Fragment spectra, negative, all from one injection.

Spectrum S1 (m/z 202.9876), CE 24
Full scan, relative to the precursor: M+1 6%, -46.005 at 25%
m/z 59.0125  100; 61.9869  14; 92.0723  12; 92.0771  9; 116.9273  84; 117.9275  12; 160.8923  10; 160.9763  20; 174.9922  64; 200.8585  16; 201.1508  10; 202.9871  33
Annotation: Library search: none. No confident formula. Mass differences fit CO to 174.9922, C2H2O to 160.9763. Retention time: 7.6 min.

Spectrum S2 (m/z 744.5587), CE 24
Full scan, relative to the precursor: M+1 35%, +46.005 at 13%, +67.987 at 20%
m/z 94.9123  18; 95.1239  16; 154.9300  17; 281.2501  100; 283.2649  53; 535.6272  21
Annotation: Probably PE 36:1, C41H80NO8P, as [M-H]-. Retention time: 7.6 min.
Peak assignments: 283.2649 C18H35O2- | 281.2501 C18H33O2-

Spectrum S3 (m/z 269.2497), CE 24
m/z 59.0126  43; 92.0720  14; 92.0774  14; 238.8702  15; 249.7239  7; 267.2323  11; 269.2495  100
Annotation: Likely formula C17H34O2 ([M-H]-, ion C17H33O2-). The spectrum may be mixed. Retention time: 7.6 min.

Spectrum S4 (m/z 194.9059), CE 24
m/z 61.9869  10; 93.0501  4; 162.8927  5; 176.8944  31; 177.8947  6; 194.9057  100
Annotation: Reads as inorganic or metal-containing ion. Retention time: 7.7 min.

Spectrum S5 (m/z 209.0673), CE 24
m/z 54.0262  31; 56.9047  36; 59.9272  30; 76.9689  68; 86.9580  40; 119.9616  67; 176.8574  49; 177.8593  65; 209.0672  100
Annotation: Reads as inorganic or metal-containing ion. The spectrum may be mixed. Retention time: 7.7 min.

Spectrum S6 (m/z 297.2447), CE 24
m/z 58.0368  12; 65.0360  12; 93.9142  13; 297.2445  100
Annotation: Best ion formula, uncertain: C18H33O3-. A better scan would help confirm this. The spectrum may be mixed. Retention time: 7.7 min.

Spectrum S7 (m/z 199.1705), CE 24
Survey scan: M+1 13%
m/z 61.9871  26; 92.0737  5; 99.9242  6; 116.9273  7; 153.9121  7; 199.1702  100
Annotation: Best ion formula, uncertain: C12H23O2-. A better scan would help confirm this. Retention time: 7.7 min.

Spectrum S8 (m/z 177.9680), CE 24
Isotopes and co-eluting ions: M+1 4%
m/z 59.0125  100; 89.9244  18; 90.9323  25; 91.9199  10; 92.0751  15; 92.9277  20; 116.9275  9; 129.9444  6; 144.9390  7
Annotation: Reads as inorganic or metal-containing ion. Retention time: 7.7 min.

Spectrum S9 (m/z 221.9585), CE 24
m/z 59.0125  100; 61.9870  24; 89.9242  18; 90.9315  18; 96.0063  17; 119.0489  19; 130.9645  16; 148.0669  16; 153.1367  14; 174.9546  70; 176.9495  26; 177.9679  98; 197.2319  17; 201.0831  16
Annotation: Reads as inorganic or metal-containing ion. Retention time: 7.7 min.

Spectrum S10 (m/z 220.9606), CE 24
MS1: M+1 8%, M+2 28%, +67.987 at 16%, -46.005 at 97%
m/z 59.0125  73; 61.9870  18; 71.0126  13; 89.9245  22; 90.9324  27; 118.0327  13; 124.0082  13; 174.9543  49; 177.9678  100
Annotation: Reads as inorganic or metal-containing ion. Retention time: 7.7 min.

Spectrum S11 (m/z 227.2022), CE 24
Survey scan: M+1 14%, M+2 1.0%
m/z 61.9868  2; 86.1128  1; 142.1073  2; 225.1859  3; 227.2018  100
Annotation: Best ion formula, uncertain: C14H27O2-. A better scan would help confirm this. Retention time: 7.7 min.

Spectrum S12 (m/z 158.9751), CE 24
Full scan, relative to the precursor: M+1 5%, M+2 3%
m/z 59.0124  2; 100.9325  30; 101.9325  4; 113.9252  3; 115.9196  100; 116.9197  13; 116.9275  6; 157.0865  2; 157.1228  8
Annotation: Reads as inorganic or metal-containing ion. Retention time: 7.8 min.

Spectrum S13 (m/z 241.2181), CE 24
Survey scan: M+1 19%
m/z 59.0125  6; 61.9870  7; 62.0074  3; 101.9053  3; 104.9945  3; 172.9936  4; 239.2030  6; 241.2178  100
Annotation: Best ion formula, uncertain: C15H29O2-. A better scan would help confirm this. Retention time: 7.8 min.

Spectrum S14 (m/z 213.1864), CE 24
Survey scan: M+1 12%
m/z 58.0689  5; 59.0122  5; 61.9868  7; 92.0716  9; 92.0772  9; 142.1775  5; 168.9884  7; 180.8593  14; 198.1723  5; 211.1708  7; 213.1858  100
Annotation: Best ion formula, uncertain: C13H25O2-. A better scan would help confirm this. Retention time: 7.8 min.

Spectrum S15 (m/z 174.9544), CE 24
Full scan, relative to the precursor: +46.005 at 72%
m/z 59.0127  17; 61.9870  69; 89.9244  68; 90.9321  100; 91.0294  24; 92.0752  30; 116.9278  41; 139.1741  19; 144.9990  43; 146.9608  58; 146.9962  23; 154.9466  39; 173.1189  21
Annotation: Reads as inorganic or metal-containing ion. Retention time: 7.8 min.

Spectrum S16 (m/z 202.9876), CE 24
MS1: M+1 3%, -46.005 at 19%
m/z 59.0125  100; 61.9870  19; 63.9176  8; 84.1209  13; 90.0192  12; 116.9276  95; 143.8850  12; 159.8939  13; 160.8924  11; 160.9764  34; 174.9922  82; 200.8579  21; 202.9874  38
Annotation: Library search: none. No confident formula. Mass differences fit CO to 174.9922, C2H2O to 160.9764. Retention time: 7.8 min.

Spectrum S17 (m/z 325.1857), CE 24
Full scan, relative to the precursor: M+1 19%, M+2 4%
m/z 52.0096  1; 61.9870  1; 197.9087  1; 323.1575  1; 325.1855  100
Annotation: Best ion formula, uncertain: C18H29O3S-. A better scan would help confirm this. Retention time: 7.8 min.

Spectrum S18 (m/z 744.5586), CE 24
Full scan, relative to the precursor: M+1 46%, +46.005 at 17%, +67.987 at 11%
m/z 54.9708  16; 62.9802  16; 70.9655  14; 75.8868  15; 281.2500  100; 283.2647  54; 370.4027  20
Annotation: Probably PE 36:1, C41H80NO8P, as [M-H]-. Retention time: 7.8 min.
Peak assignments: 283.2647 C18H35O2- | 281.2500 C18H33O2-

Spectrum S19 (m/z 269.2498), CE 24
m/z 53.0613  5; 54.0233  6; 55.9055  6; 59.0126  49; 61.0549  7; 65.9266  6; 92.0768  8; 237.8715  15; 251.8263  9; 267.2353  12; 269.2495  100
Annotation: Likely formula C17H34O2 ([M-H]-, ion C17H33O2-). The spectrum may be mixed. Retention time: 7.8 min.

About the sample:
Species: Homo sapiens
Instrument: Thermo Q Exactive Orbitrap
This injection: material: cultured cells; genotype: IFITM3 overexpression; strain: THP1; group: THP1 Oe-IFITM3; chromatography: Reversed phase; ACQUITY UPLC HSS T3 (150 x 2.1mm,1.8um)
Data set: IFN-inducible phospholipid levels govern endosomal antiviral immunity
